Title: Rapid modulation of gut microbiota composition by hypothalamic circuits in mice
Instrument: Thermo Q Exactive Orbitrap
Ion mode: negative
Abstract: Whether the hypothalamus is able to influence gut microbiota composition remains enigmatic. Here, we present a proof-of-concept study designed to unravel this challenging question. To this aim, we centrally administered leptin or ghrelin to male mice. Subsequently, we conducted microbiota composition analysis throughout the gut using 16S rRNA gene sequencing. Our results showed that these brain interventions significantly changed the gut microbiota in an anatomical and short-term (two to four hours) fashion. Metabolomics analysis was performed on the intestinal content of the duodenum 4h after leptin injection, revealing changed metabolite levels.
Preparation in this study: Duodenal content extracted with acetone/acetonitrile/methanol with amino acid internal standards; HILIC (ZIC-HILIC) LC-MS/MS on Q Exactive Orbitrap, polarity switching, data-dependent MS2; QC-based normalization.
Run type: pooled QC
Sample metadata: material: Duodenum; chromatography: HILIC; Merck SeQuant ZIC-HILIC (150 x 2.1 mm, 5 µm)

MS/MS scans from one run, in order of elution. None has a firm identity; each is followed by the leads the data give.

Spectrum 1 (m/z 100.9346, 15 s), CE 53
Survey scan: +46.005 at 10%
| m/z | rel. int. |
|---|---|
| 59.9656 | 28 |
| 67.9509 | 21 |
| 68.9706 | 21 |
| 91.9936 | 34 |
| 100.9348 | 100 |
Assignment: Reads as inorganic or metal-containing ion.

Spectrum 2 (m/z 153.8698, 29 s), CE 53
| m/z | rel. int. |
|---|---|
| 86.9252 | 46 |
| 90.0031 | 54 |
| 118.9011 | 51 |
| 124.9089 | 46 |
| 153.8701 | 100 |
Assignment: Reads as inorganic or metal-containing ion.

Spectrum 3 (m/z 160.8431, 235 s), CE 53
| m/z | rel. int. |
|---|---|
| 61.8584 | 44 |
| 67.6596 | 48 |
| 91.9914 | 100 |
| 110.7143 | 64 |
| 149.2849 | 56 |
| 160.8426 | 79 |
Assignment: Reads as inorganic or metal-containing ion. This scan alone may not settle the call.

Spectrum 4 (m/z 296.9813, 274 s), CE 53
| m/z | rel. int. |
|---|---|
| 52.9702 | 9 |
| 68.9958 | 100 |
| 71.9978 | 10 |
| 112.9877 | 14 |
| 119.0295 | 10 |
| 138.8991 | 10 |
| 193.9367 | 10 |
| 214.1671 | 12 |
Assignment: Ion formula probably C5H4F6NaO6-. This ion alone may not settle the call.

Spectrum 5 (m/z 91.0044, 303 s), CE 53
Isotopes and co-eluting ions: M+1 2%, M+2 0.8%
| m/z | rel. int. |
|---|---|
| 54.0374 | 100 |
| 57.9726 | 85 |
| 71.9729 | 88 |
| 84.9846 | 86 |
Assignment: Reads as inorganic or metal-containing ion.

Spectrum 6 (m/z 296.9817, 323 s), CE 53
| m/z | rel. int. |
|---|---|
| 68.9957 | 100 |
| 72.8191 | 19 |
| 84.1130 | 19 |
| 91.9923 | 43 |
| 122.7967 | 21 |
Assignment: Ion formula probably C5H4F6NaO6-. This ion alone may not settle the call.

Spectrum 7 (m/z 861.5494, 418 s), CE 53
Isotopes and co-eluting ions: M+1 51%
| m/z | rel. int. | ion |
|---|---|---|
| 78.9594 | 100 | O3P- |
| 91.9917 | 28 |  |
| 241.0114 | 4 | C6H10O8P- |
| 283.2650 | 9 | C18H35O2- |
| 861.5561 | 18 | C45H82O13P- (precursor) |
Assignment: Ion formula probably C45H82O13P-. The call may need more than this one scan.

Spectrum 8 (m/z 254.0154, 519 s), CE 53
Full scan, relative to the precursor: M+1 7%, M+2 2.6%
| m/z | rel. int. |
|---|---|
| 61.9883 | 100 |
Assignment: Formula candidates: C7H12NO5S2- (score 0.16, explains 50%).
